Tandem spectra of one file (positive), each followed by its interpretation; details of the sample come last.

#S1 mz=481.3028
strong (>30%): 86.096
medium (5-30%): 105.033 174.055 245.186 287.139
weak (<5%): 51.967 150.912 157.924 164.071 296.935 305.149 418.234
Fragments with one fitting formula: 86.096 C5H12N+. Possible markers: 86.096 (leucine or isoleucine immonium). Candidate ion formulas, none certain: C24H41N4O6+ (74% of fragment height). Observed at 5.4 min.

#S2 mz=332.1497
strong (>30%): 105.034 [C7H5O+] 119.049 [C8H7O+] 136.076 [C8H10NO+ (loss of C10H12O4)] 168.102 [C9H14NO2+ (loss of C9H8O3)] 259.191
medium (5-30%): 68.050 [C4H6N+] 69.070 [C5H9+] 81.070 [C6H9+] 91.054 [C7H7+] 93.070 [C7H9+] 95.049 [C6H7O+] 97.101 [C7H13+] 108.081 [C7H10N+] 121.101 [C9H13+] 131.039 139.112 [C9H15O+ (loss of C9H7NO4)] 178.086 [C10H12NO2+ (loss of C8H10O3)] 203.128 210.113 [C11H16NO3+ (loss of C7H6O2)] 300.123 [C17H18NO4+ (loss of CH4O)] 315.254 332.148 [C18H22NO5+ precursor]
weak (<5%): 55.054 [C4H7+] 71.082 95.086 [C7H11+] 120.981
Tentatively COC(=O)C1C(OC(=O)c2ccccc2)CC2CCC1N2C(C)=O (C18H21NO5, [M+H]+). Estimated probability 0.57. Observed at 5.6 min.
Ranked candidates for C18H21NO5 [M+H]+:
COC(=O)C1C(OC(=O)c2ccccc2)CC2CCC1N2C(C)=O: 57%
not listed: 43%

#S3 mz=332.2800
strong (>30%): 105.034 [C7H5O+] 136.076 [C8H10NO+ (loss of C10H28O3)] 168.102 [C9H14NO2+ (loss of C9H24O2)] 178.086
medium (5-30%): 68.050 [C4H6N+] 69.070 [C5H9+] 91.054 [C7H7+] 93.070 [C7H9+] 95.049 [C6H7O+] 97.101 [C7H13+] 108.081 [C7H10N+] 119.049 [C8H7O+] 121.101 [C9H13+] 139.112 [C9H15O+ (loss of C9H23NO3)] 203.128 [C10H19O4+ (loss of C8H19N)] 210.113 259.190 [C14H27O4+ (loss of C4H11N)] 300.124
weak (<5%): 57.070 81.070 [C6H9+] 97.065 [C6H9O+] 161.848 315.253 [C18H35O4+ (loss of NH3)]
Tentative composition C18H38NO4+. Estimated probability 0.71. Observed at 5.6 min.
Ranked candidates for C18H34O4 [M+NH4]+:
Dibutyl sebacate, CCCCOC(=O)CCCCCCCCC(=O)OCCCC: 30%
18-hydroxy-(9,10)-epoxy-octadecanoate, O=C(O)CCCCCCCC1OC1CCCCCCCCO: 3%
not listed: 67%

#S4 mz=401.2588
strong (>30%): 105.070 [C8H9+] 401.259 [C27H33N2O+ precursor]
medium (5-30%): 79.054 [C6H7+] 102.054 103.054 [C8H7+] 121.065 [C8H9O+] 146.096 [C10H12N+] 188.143 [C13H18N+] 224.142 301.709
weak (<5%): 96.895 145.037 237.024
C27H33N2O+; most likely C27H32N2O as [M+H]+. No structure assigned. Estimated probability 0.76. Observed at 5.6 min.

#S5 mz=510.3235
strong (>30%): 105.070 [C8H9+] 160.112 [C11H14N+] 293.201 [C20H25N2+]
medium (5-30%): 117.070 [C9H9+] 134.096 [C9H12N+] 186.128 [C13H16N+]
weak (<5%): 56.050 131.085 143.085 146.097 230.128
Tentative composition C32H40N5O+. Estimated probability 0.75. Observed at 5.7 min.

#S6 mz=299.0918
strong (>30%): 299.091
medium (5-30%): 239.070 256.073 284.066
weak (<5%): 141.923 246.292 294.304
C17H15O5+; most likely C17H14O5 as [M+H]+. No structure assigned. Observed at 5.7 min.

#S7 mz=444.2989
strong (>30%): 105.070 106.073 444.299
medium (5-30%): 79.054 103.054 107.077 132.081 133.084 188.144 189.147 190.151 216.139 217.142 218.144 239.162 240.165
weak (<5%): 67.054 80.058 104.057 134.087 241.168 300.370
Fragments with one fitting formula: 132.081 C9H10N+, 105.070 C8H9+, 103.054 C8H7+, 79.054 C6H7+. Observed at 5.7 min.

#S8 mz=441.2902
strong (>30%): 105.070 [C8H9+] 441.290 [C30H37N2O+ precursor]
medium (5-30%): 79.054 [C6H7+] 132.081 [C9H10N+] 188.143 [C13H18N+] 216.138 [C14H18NO+] 238.159 [C17H20N+]
weak (<5%): 103.054 [C8H7+] 146.097 186.127
Tentatively CCC(=O)N(c1ccccc1)C1CCN(CCc2ccccc2)CC1CCc1ccccc1 (C30H36N2O, [M+H]+). Estimated probability 0.65. Observed at 5.7 min.
Ranked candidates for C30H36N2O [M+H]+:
CCC(=O)N(c1ccccc1)C1CCN(CCc2ccccc2)CC1CCc1ccccc1: 65%
not listed: 35%

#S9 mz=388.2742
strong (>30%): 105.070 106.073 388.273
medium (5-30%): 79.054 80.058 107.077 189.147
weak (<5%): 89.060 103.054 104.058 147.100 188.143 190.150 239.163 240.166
Fragments with one fitting formula: 105.070 C8H9+, 79.054 C6H7+. Observed at 5.8 min.

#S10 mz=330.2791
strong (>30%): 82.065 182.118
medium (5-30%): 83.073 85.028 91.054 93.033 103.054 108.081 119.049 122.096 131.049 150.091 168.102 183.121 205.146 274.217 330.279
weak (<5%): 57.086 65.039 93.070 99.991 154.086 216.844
Precursor loses C4H8 to 274.217. Fragments with one fitting formula: 150.091 C9H12NO+, 122.096 C8H12N+, 108.081 C7H10N+, 103.054 C8H7+, 93.033 C6H5O+, 91.054 C7H7+, 85.028 C4H5O2+, 82.065 C5H8N+. Observed at 5.8 min.

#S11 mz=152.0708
strong (>30%): 92.058 110.060 [C6H8NO+ (loss of C2H2O)] 152.071 [C8H10NO2+ precursor]
medium (5-30%): 88.004 91.054 [C7H7+ (loss of CH3NO2)] 93.034 [C6H5O+ (loss of C2H5NO)] 93.061 120.089
weak (<5%): 51.993 134.061 140.028
C8H10NO2+; most likely C8H9NO2 as [M+H]+. No structure assigned. This scan alone may not settle the call. Estimated probability 0.89. Observed at 5.9 min.
Ranked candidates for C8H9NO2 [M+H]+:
Acetaminophen, CC(=O)Nc1ccc(O)cc1: 42%
3-Acetamidophenol, CC(=O)Nc1cccc(O)c1: 15%
N-[(E)-2-(furan-3-yl)ethenyl]acetamide, CC(=O)NC=Cc1ccoc1: 5%
not listed: 38%

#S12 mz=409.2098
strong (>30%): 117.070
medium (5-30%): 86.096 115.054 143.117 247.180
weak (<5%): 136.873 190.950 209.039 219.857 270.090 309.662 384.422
Fragments with one fitting formula: 117.070 C9H9+, 115.054 C9H7+, 86.096 C5H12N+. Possible markers: 86.096 (leucine or isoleucine immonium). Observed at 5.9 min.

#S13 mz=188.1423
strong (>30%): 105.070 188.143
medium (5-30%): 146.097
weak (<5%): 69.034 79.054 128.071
Fragments with one fitting formula: 146.097 C10H12N+, 105.070 C8H9+. Observed at 6.0 min.

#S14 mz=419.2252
strong (>30%): 71.086 [C5H11+] 105.070 [C8H9+] 149.024 [C8H5O3+] 419.225 [C24H35O4S+ precursor]
medium (5-30%): 57.070 [C4H9+] 85.101 [C6H13+] 103.055 [C8H7+]
weak (<5%): 72.996 187.907 266.145 362.670
Tentative composition C24H35O4S+. Estimated probability 0.59. Observed at 6.1 min.
Ranked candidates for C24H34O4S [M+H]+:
CC(C)CC(C)CC(C)CC(C)c1ccc(Oc2ccccc2S(=O)(=O)O)cc1: 38%
2-phenoxy-4-(4,6,8-trimethylnonan-2-yl)benzenesulfonic acid, CC(C)CC(C)CC(C)CC(C)c1ccc(S(=O)(=O)O)c(Oc2ccccc2)c1: 3%
not listed: 59%

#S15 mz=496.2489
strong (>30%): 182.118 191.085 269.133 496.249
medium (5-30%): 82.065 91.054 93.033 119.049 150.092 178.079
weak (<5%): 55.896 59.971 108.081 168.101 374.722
Candidate ion formulas, none certain: C32H34NO4+ (82% of fragment height). Top candidate: [M+H]+ of C32H33NO4. If C32H34NO4+: fragment formulas: 269.133 C21H17+, 191.085 C15H11+, 182.118 C10H16NO2+, 150.092 C9H12NO+, 119.049 C8H7O+, 108.081 C7H10N+, 93.033 C6H5O+, 91.054 C7H7+, 82.065 C5H8N+. Observed at 6.1 min.

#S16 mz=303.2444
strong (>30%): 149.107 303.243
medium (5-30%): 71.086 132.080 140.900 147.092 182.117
Fragments with one fitting formula: 149.107 C9H13N2+, 147.092 C9H11N2+, 132.080 C9H10N+, 71.086 C5H11+. Observed at 6.1 min.

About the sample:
Sample origin: Homo sapiens
MS platform: Q Exactive
Treatment: after Trikafta
Clinical group: cystic fibrosis
Dataset: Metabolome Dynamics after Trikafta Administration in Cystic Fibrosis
